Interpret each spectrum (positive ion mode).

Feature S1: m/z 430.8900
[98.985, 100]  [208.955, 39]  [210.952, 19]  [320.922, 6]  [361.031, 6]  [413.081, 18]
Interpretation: Reads as inorganic or metal-containing ion. Estimated probability 0.80. RT 939 s.

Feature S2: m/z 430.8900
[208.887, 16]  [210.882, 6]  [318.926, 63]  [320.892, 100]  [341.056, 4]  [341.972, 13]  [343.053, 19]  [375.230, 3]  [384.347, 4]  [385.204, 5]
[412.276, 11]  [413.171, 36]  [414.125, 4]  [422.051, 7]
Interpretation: Reads as inorganic or metal-containing ion. A better scan would help confirm this. Estimated probability 0.78. RT 940 s.

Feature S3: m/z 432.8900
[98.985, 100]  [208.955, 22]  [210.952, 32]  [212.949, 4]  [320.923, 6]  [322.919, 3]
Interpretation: Reads as inorganic or metal-containing ion. Estimated probability 0.80. RT 942 s.

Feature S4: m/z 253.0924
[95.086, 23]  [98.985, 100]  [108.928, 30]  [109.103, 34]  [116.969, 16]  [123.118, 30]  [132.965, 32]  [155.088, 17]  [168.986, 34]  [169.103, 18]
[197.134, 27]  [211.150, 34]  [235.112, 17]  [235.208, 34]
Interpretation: Small ions: 123.118 C9H15+, 109.103 C8H13+. RT 944 s.

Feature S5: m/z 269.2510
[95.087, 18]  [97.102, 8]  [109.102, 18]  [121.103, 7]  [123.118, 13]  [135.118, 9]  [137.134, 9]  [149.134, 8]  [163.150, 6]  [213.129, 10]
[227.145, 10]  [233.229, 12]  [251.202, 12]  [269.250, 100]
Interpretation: No confident match or formula. RT 945 s.

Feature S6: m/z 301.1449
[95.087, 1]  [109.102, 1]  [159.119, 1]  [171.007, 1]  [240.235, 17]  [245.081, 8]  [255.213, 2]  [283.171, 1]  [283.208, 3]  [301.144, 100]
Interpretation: Ion formula probably C16H22NaO4+. RT 975 s.

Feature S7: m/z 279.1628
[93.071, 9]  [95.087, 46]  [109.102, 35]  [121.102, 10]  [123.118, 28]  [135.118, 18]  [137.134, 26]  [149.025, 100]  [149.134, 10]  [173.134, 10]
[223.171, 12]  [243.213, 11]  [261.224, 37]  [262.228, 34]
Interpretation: Small ions: 173.134 C13H17+, 149.134 C11H17+, 137.134 C10H17+, 135.118 C10H15+, 123.118 C9H15+, 109.102 C8H13+, 95.087 C7H11+, 93.071 C7H9+. RT 979 s.

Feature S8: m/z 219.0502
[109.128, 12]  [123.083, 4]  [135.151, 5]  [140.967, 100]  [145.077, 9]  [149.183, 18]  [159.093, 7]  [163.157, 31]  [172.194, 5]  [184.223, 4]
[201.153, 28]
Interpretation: No confident match or formula. RT 986 s.

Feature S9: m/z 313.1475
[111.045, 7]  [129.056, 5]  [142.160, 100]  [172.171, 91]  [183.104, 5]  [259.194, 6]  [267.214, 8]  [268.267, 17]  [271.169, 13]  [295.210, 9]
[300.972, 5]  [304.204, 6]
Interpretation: Small ions: 111.045 C6H7O2+. RT 990 s.

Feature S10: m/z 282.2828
[95.086, 7] [C7H11+ (loss of C11H25NO)]  [97.102, 12] [C7H13+ (loss of C11H23NO)]  [100.077, 6] [C5H10NO+ (loss of C13H26)]  [109.102, 6] [C8H13+ (loss of C10H23NO)]  [111.118, 9] [C8H15+ (loss of C10H21NO)]  [114.092, 10] [C6H12NO+ (loss of C12H24)]  [121.103, 6] [C9H13+ (loss of C9H23NO)]  [128.108, 8] [C7H14NO+ (loss of C11H22)]  [135.118, 9] [C10H15+ (loss of C8H21NO)]  [142.124, 7] [C8H16NO+ (loss of C10H20)]
[149.134, 9] [C11H17+ (loss of C7H19NO)]  [247.245, 28] [C18H31+ (loss of H2O + NH3)]  [265.256, 26] [C18H33O+ (loss of NH3)]  [282.282, 100] [precursor]
Interpretation: Likely the lipid FA 18:1 amide (C18H35NO, [M+H]+). Estimated probability 0.71. RT 992 s.

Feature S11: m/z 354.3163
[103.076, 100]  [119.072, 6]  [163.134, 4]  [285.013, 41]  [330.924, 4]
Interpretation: Small ions: 119.072 C5H11O3+, 103.076 C5H11O2+. RT 999 s.

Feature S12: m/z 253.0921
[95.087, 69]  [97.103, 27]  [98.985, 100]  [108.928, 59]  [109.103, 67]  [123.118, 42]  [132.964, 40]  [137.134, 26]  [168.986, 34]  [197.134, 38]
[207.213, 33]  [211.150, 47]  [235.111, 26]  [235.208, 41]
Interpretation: Small ions: 123.118 C9H15+, 109.103 C8H13+, 97.103 C7H13+, 95.087 C7H11+. RT 1008 s.

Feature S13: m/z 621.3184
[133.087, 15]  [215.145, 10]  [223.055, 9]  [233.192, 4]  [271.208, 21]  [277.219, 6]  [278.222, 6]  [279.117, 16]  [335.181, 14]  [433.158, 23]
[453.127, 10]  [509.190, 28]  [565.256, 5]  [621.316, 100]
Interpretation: Small ions: 133.087 C6H13O3+. Possible markers: 133.087 (polyethylene glycol unit). RT 1025 s.

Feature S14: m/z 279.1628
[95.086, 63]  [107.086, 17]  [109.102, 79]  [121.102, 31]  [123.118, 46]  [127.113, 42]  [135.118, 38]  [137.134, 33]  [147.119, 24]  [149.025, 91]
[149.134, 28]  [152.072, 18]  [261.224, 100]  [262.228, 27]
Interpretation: Small ions: 149.134 C11H17+, 147.119 C11H15+, 137.134 C10H17+, 135.118 C10H15+, 127.113 C8H15O+, 123.118 C9H15+, 121.102 C9H13+, 109.102 C8H13+, 95.086 C7H11+. RT 1041 s.

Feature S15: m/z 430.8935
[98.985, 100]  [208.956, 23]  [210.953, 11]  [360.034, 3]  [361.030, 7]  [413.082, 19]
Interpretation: Reads as inorganic or metal-containing ion. Estimated probability 0.80. RT 1046 s.

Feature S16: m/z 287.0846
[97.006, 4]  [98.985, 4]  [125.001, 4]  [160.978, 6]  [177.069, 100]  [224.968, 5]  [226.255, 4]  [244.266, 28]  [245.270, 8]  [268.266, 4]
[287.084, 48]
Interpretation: Candidate ion formulas, none certain: C17H16ClO2+ (37% of fragment height). RT 1052 s.

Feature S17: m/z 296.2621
[95.087, 17] [C7H11+]  [109.102, 25] [C8H13+ (loss of C10H21NO2)]  [121.102, 12] [C9H13+ (loss of C9H21NO2)]  [123.118, 10] [C9H15+ (loss of C9H19NO2)]  [127.113, 46] [C8H15O+ (loss of C10H19NO)]  [135.118, 24] [C10H15+ (loss of C8H19NO2)]  [149.134, 8] [C11H17+ (loss of C7H17NO2)]  [153.129, 16] [C10H17O+ (loss of C8H17NO)]  [169.124, 15] [C10H17O2+ (loss of C8H17N)]  [233.229, 20] [C17H29+ (loss of CH5NO2)]
[243.213, 12] [C18H27+ (loss of 2 H2O + NH3)]  [261.224, 28] [C18H29O+ (loss of H2O + NH3)]  [279.235, 100] [C18H31O2+ (loss of NH3)]  [296.261, 27] [precursor]
Interpretation: Ion formula probably C18H34NO2+. Estimated probability 0.80. RT 1059 s.

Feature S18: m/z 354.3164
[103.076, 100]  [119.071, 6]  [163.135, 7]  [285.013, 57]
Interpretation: Small ions: 119.071 C5H11O3+, 103.076 C5H11O2+. RT 1061 s.

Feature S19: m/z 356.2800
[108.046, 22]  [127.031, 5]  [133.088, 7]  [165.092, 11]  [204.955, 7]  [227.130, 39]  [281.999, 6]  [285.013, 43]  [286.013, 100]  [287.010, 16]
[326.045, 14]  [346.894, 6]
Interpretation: Ion formula probably C20H38NO4+. A better scan would help confirm this. RT 1063 s.

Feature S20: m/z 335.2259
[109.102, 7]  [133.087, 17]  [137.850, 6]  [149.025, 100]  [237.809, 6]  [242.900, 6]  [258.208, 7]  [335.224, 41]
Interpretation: Small ions: 133.087 C6H13O3+, 109.102 C8H13+. Possible markers: 133.087 (polyethylene glycol unit). Candidate ion formulas, none certain: C17H35O4S+ (62% of fragment height). The first would be C17H34O4S as [M+H]+. RT 1069 s.

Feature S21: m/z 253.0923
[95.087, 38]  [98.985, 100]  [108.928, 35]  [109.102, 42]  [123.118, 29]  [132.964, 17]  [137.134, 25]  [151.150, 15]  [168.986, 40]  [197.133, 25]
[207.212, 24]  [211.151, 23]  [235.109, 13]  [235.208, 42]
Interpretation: Small ions: 123.118 C9H15+, 109.102 C8H13+, 95.087 C7H11+. RT 1072 s.

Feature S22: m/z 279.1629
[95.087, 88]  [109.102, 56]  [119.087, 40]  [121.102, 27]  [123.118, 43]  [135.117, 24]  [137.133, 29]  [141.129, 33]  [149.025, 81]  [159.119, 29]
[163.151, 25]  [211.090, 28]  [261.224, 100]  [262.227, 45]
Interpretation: Small ions: 159.119 C12H15+, 141.129 C9H17O+, 123.118 C9H15+, 121.102 C9H13+, 109.102 C8H13+, 95.087 C7H11+. RT 1104 s.

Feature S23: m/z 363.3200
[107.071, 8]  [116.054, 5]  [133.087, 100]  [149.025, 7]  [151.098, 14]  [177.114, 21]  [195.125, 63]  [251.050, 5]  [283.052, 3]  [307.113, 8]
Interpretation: Small ions: 151.098 C6H15O4+, 149.025 C8H5O3+, 133.087 C6H13O3+, 107.071 C4H11O3+. Possible markers: 133.087 (polyethylene glycol unit). RT 1109 s.

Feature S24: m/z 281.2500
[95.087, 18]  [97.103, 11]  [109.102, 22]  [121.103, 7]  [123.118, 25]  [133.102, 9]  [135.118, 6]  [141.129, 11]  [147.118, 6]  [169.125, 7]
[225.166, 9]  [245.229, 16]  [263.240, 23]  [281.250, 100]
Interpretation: Small ions: 169.125 C10H17O2+, 141.129 C9H17O+, 123.118 C9H15+, 121.103 C9H13+, 109.102 C8H13+, 97.103 C7H13+, 95.087 C7H11+. RT 1125 s.

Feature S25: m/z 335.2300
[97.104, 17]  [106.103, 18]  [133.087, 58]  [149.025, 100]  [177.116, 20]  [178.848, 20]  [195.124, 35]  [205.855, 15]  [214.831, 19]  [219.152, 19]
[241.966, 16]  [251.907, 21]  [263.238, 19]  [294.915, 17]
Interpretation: Small ions: 133.087 C6H13O3+. Possible markers: 133.087 (polyethylene glycol unit). RT 1131 s.

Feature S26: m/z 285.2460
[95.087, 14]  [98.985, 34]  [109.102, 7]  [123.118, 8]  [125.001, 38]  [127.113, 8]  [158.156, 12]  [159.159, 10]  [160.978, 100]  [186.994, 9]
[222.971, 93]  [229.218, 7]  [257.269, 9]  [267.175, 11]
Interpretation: Unassigned. RT 1152 s.

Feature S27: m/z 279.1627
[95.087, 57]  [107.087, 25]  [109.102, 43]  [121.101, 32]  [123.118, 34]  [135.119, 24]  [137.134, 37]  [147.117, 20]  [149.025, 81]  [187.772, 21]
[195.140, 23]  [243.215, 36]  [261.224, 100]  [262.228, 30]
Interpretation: Small ions: 137.134 C10H17+, 135.119 C10H15+, 123.118 C9H15+, 109.102 C8H13+, 107.087 C8H11+, 95.087 C7H11+. RT 1168 s.

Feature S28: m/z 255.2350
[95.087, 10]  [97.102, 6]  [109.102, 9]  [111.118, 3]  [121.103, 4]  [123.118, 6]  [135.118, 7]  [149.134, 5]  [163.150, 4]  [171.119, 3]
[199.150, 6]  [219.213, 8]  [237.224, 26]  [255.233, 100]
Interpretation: Small ions: 123.118 C9H15+, 111.118 C8H15+, 109.102 C8H13+. RT 1170 s.

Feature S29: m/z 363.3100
[97.102, 5] [C7H13+]  [99.118, 3]  [107.072, 9] [C4H11O3+]  [111.118, 4]  [133.087, 100]  [149.025, 4]  [151.098, 15] [C6H15O4+]  [169.197, 4]  [177.114, 20]  [195.125, 66] [C8H19O5+ (loss of C12H24)]
[257.251, 5] [C16H33O2+ (loss of C4H10O3)]  [307.112, 5]  [363.315, 11] [precursor]
Interpretation: Ion C20H43O5+, likely [M+H]+ of C20H42O5; structure open. Class: Organooxygen compounds. Estimated probability 0.97. RT 1171 s.
Structure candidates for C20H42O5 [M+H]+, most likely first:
  3,6,9,12-Tetraoxatetracosan-1-ol, CCCCCCCCCCCCOCCOCCOCCOCCO (30%)
  2-[2-[2-[2-(10-methylundecoxy)ethoxy]ethoxy]ethoxy]ethanol, CC(C)CCCCCCCCCOCCOCCOCCOCCO (4%)
  something else (66%)

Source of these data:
Organism: Mus musculus
Acquired on: LTQ Orbitrap Velos
Preparation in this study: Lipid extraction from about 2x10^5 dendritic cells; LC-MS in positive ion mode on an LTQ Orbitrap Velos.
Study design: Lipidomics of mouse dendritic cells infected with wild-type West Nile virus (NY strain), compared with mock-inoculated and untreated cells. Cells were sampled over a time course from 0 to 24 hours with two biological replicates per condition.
Sample: time: 8 h; material: dendritic cells; treatment: West Nile virus wild type (WNV-NY); method: lipidomics, positive mode, LTQ Orbitrap Velos
Data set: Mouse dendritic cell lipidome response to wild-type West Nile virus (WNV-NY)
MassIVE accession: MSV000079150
